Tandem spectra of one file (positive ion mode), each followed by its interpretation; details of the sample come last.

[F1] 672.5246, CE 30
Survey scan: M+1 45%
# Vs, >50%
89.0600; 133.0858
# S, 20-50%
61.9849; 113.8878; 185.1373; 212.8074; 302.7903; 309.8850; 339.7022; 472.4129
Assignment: Best ion formula, uncertain: C34H74NO11+. Some main peaks are unassigned, so the spectrum may be mixed. Observed at 128 s.

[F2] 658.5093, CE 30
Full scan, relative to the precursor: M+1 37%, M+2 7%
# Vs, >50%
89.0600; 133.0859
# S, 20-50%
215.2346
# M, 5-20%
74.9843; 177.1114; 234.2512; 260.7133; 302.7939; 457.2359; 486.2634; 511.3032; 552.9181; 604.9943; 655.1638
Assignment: C33H72NO11+; most likely C33H68O11 as [M+NH4]+. No structure assigned. Observed at 136 s.

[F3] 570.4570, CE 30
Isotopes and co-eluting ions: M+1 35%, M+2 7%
# Vs, >50%
89.0601 [C4H9O2+]; 133.0858 [C6H13O3+]; 212.8455
# M, 5-20%
177.1116 [C8H17O4+]; 212.8272; 241.2510; 302.7840; 302.8013; 320.1240; 463.9583
Assignment: Best ion formula, uncertain: C29H64NO9+. This spectrum alone may not be enough to confirm it. Confidence 0.75. Observed at 134 s.

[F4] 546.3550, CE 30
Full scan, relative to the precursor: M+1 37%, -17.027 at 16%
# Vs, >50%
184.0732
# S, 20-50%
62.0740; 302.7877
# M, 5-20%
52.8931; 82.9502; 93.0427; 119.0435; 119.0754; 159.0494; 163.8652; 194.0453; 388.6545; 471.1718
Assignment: Tentative formulas, best first: C28H53NO7P+ (30% of fragment height). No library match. Observed at 131 s.

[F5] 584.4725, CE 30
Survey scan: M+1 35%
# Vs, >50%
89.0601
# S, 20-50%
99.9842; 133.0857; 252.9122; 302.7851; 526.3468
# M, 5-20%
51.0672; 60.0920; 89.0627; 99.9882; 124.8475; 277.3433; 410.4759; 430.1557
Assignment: Best ion formula, uncertain: C30H66NO9+. Some main peaks are unassigned, so the spectrum may be mixed. Observed at 126 s.

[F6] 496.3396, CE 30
# Vs, >50%
89.0600; 184.0729 [C5H15NO4P+]
# S, 20-50%
133.0857; 231.1872; 302.7955
# M, 5-20%
55.9347; 86.0485; 91.0484; 276.3333
Assignment: Best ion formula, uncertain: C24H51NO7P+. Confidence 0.74. The spectrum may be mixed. Observed at 132 s.

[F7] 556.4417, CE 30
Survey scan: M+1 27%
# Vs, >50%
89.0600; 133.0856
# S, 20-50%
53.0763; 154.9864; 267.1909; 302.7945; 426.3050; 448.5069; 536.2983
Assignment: C28H62NO9+; most likely C28H58O9 as [M+NH4]+. No structure assigned. Observed at 136 s.

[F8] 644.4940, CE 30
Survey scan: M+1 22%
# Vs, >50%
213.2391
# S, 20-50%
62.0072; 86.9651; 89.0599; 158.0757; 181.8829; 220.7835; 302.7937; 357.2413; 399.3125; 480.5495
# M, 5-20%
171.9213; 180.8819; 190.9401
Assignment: Best ion formula, uncertain: C32H70NO11+. This scan alone may not settle the call. Some main peaks are unassigned, so the spectrum may be mixed. Observed at 126 s.

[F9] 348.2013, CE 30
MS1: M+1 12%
# Vs, >50%
113.0598 [C6H9O2+]
# S, 20-50%
302.7874
# M, 5-20%
70.0529; 305.8769; 311.2390
Assignment: C16H30NO7+; most likely C16H26O7 as [M+NH4]+. No structure assigned. Class: Carboxylic acids and derivatives. Confidence 0.72. Observed at 138 s.
Candidates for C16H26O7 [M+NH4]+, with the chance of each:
Tetraethylene glycol dimethacrylate, C=C(C)C(=O)OCCOCCOCCOCCOC(=O)C(=C)C, p=48%
something else, p=52%

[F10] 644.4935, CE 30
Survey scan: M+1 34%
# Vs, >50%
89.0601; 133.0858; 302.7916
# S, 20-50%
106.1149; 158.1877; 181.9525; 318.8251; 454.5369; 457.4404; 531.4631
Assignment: Best ion formula, uncertain: C32H70NO11+. Observed at 137 s.

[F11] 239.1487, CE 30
# Vs, >50%
89.0599 [C4H9O2+ loss of C6H14O4]
# S, 20-50%
52.9062; 58.0826; 102.8783; 133.0856 [C6H13O3+ loss of C4H10O3]
Assignment: Tentatively pentaethylene glycol, OCCOCCOCCOCCOCCO (C10H22O6, [M+H]+). Class: Organooxygen compounds. Confidence 0.54. The spectrum may be mixed. Observed at 131 s.
Candidates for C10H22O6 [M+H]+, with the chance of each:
pentaethylene glycol, OCCOCCOCCOCCOCCO, p=54%
something else, p=46%

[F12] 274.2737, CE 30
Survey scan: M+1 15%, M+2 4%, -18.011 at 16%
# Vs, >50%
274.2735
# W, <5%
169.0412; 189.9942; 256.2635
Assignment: Best ion formula, uncertain: C16H36NO2+. Observed at 125 s.

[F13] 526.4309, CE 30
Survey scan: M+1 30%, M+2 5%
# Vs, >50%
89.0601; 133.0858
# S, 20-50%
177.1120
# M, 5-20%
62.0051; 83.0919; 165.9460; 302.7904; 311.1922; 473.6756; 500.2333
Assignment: Best ion formula, uncertain: C27H60NO8+. Confidence 0.57. Observed at 135 s.

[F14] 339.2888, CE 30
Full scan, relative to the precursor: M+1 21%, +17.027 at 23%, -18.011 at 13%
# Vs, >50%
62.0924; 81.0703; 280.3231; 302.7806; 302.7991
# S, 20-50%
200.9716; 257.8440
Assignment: Ion formula C21H39O3+; adduct and structure open. This scan alone may not settle the call. Some main peaks are unassigned, so the spectrum may be mixed. Observed at 123 s.

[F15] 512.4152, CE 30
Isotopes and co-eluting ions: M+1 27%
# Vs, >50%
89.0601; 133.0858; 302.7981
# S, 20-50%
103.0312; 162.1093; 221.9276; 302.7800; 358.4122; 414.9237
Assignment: Best ion formula, uncertain: C26H58NO8+. Some main peaks are unassigned, so the spectrum may be mixed. Observed at 127 s.

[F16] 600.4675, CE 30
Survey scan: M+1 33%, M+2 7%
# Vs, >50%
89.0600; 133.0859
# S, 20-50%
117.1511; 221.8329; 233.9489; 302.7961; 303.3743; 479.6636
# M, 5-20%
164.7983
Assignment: Tentatively Polidocanol, CCCCCCCCCCCCOCCOCCOCCOCCOCCOCCOCCOCCOCCO or a related isomer (C30H62O10, [M+NH4]+). Some main peaks are unassigned, so the spectrum may be mixed. Observed at 126 s.

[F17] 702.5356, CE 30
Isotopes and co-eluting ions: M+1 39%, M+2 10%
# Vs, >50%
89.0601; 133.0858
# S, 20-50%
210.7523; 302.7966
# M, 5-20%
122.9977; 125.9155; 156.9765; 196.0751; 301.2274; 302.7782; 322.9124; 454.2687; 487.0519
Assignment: No formula scored well. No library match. Observed at 125 s.

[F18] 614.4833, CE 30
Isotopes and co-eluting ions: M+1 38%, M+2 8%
# Vs, >50%
89.0601 [C4H9O2+]; 133.0858 [C6H13O3+]
# S, 20-50%
215.1029
# M, 5-20%
53.9297; 201.9778; 559.6714
Assignment: Best ion formula, uncertain: C31H68NO10+. Confidence 0.69. Observed at 134 s.
Candidates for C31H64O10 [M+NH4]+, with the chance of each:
CCCCCCCCCCCCCOCCOCCOCCOCCOCCOCCOCCOCCOCCO, p=16%
something else, p=84%

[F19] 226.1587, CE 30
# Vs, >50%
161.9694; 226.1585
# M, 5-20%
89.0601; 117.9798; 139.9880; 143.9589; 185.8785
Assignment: Reads as inorganic or metal-containing ion. Confidence 0.80. The spectrum may be mixed. Observed at 131 s.

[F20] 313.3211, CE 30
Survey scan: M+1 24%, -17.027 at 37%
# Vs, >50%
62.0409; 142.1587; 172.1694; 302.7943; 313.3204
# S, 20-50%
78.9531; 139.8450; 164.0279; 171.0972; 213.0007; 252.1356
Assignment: Best ion formula, uncertain: C19H41N2O+. This spectrum alone may not be enough to confirm it. Some main peaks are unassigned, so the spectrum may be mixed. Observed at 139 s.

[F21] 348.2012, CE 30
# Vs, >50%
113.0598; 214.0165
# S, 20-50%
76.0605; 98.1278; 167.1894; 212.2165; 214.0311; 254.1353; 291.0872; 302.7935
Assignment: Best ion formula, uncertain: C16H30NO7+. Some main peaks are unassigned, so the spectrum may be mixed. Observed at 123 s.

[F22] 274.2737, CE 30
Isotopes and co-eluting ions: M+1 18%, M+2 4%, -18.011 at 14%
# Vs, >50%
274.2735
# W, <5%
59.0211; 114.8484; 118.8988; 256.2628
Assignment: Best ion formula, uncertain: C16H36NO2+. Observed at 135 s.

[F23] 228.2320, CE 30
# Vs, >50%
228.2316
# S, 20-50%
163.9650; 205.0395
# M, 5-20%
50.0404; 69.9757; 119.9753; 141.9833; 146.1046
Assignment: Best ion formula, uncertain: C14H30NO+. This spectrum alone may not be enough to confirm it. Some main peaks are unassigned, so the spectrum may be mixed. The spectrum may be mixed. Observed at 128 s.

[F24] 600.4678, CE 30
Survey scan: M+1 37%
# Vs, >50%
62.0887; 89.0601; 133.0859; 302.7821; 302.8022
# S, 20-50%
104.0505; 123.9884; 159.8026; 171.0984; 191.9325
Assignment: Best ion formula, uncertain: C30H66NO10+. Some main peaks are unassigned, so the spectrum may be mixed. Observed at 136 s.

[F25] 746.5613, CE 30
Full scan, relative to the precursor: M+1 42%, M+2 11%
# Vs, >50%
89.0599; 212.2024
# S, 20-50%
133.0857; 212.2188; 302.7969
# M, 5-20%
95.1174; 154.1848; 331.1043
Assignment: Best ion formula, uncertain: C37H80NO13+. Observed at 137 s.

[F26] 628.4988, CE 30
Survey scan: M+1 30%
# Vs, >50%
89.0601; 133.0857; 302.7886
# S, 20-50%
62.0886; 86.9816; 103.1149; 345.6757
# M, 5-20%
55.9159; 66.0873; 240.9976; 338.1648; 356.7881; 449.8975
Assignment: C32H70NO10+; most likely C32H66O10 as [M+NH4]+. No structure assigned. Some main peaks are unassigned, so the spectrum may be mixed. Observed at 126 s.

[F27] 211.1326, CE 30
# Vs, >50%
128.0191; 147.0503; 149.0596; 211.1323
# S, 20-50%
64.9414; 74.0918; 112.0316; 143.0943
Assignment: Best ion formula, uncertain: C12H19O3+. This spectrum alone may not be enough to confirm it. Some main peaks are unassigned, so the spectrum may be mixed. The spectrum may be mixed. Observed at 133 s.

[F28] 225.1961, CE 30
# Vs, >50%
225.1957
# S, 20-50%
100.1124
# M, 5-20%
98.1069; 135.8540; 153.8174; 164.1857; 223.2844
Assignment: Tentatively Dicyclohexylurea, O=C(NC1CCCCC1)NC1CCCCC1 (C13H24N2O, [M+H]+). The spectrum may be mixed. Observed at 137 s.

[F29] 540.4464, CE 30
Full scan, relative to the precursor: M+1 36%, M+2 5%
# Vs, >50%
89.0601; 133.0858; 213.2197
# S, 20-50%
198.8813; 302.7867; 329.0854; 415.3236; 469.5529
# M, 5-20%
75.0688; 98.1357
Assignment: Best ion formula, uncertain: C28H62NO8+. Observed at 127 s.

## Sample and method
Mass spectrometer: Thermo Q Exactive HF-X Orbitrap
Preparation in this study: Cells treated 24 h, MTBE/methanol lipid extraction with SPLASH LIPIDOMIX internal standard; reversed phase C30 LC, Q Exactive HF-X, polarity switching, MS 200-1400 m/z.
Sample metadata: method: data-dependent MS2, positive mode; run type: pooled QC; material: Hep3B Cells; chromatography: Reversed phase; Thermo Accucore C30 (150 x 2.1mm,2.6um)
Project: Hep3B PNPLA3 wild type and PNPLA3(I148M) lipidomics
